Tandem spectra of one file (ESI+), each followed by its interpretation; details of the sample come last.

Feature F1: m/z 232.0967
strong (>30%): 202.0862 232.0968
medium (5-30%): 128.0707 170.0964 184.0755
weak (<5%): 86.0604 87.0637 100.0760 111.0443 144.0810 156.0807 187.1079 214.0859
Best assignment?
C13H14NO3+; most likely C13H13NO3 as [M+H]+. No structure assigned. (p = 0.72). RT = 1.3 min.
Assigned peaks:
  m/z 232.0968 C13H14NO3+ precursor
  m/z 202.0862 C12H12NO2+
  m/z 184.0755 C12H10NO+
  m/z 170.0964 C12H12N+
  m/z 156.0807 C11H10N+
  m/z 144.0810 C10H10N+
  m/z 128.0707 C6H10NO2+
  m/z 111.0443 C6H7O2+
  m/z 100.0760 C5H10NO+
  m/z 86.0604 C4H8NO+

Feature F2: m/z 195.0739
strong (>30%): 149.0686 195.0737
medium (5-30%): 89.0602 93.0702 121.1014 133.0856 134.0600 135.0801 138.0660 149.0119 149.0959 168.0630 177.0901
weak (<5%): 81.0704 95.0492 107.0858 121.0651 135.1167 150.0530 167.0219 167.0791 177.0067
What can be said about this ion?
Losses from the precursor: HCN to 168.0630, CH2O2 to 149.0686. Low-mass fragments fit 95.0492 C6H7O+, 89.0602 C4H9O2+. Commonly read as 89.0602 (polyethylene glycol unit), though other structures fit. RT = 1.5 min

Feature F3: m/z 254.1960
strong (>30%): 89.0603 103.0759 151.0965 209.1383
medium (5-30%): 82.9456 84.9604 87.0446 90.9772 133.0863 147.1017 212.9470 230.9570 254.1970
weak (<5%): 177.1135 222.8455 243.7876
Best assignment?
C11H28NO5+; most likely C11H24O5 as [M+NH4]+. No structure assigned. Likely class: Organooxygen compounds. (p = 0.75). RT = 2.7 min.
Assigned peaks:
  m/z 254.1970 C11H28NO5+ precursor
  m/z 209.1383 C9H21O5+
  m/z 177.1135 C8H17O4+
  m/z 151.0965 C6H15O4+
  m/z 133.0863 C6H13O3+
  m/z 103.0759 C5H11O2+
  m/z 89.0603 C4H9O2+
  m/z 87.0446 C4H7O2+
Candidates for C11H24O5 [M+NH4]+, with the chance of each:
  1-[2-[2-(2-ethoxyethoxy)ethoxy]ethoxy]-2-methoxyethane, CCOCCOCCOCCOCCOC, p=0.21
  not listed, p=0.79

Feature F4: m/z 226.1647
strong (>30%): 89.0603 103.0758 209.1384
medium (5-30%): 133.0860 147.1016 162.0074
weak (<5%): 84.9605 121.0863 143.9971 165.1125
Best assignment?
[M+NH4]+ of C9H20O5, probably COCCOCCOCCOCCO. (p = 0.81). RT = 2.7 min.
Assigned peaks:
  m/z 209.1384 C9H21O5+
  m/z 147.1016 C7H15O3+
  m/z 133.0860 C6H13O3+
  m/z 103.0758 C5H11O2+
  m/z 89.0603 C4H9O2+
Candidates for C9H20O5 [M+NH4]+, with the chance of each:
  COCCOCCOCCOCCO, p=0.81
  not listed, p=0.19

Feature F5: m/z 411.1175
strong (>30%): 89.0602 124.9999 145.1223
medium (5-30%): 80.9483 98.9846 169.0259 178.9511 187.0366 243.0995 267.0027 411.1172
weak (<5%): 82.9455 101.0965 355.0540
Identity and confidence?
Low-mass fragments fit 145.1223 C8H17O2+, 89.0602 C4H9O2+. Commonly read as 89.0602 (polyethylene glycol unit), though other structures fit. RT = 2.9 min

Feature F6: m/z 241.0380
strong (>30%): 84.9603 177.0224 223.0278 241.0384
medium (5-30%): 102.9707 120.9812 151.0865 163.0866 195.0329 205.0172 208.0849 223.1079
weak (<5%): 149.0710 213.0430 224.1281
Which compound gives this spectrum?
Losses from the precursor: H2O to 223.0278, 2 H2O to 205.0172, CH2O2 to 195.0329, CH2O2 + H2O to 177.0224. RT = 2.9 min

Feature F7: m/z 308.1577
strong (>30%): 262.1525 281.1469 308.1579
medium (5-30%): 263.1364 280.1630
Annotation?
Tentative composition C13H23N3NaO4+. (p = 0.54). RT = 3.0 min.
Assigned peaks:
  m/z 308.1579 C13H23N3NaO4+ precursor
  m/z 263.1364 C12H20N2NaO3+
  m/z 262.1525 C12H21N3NaO2+

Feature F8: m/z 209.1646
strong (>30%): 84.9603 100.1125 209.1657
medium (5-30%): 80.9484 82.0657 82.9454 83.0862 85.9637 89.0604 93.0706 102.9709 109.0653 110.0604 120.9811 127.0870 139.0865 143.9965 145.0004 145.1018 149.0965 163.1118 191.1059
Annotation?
Tentative composition C12H21N2O+. A better scan would help confirm this. (p = 0.90). RT = 3.0 min.
Assigned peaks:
  m/z 209.1657 C12H21N2O+ precursor
  m/z 163.1118 C11H15O+
  m/z 149.0965 C10H13O+
  m/z 145.1018 C11H13+
  m/z 139.0865 C7H11N2O+
  m/z 127.0870 C6H11N2O+
  m/z 110.0604 C6H8NO+
  m/z 109.0653 C7H9O+
  m/z 100.1125 C6H14N+
  m/z 93.0706 C7H9+
  m/z 83.0862 C6H11+
  m/z 82.0657 C5H8N+

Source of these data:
Source given for the study: environmental samples
Acquired on: Q Exactive
Study design: Marine sediment was sampled with XAD resin used for in situ extraction of metabolites, and analysed by LC-MS/MS. Runs include sediment extracts, blanks, process controls and a QC.
Preparation in this study: XAD resin in situ extraction of marine sediment; methanol elution; LC-MS/MS on Q Exactive.
Material: marine sediment
Extract: XAD resin in situ extraction
Data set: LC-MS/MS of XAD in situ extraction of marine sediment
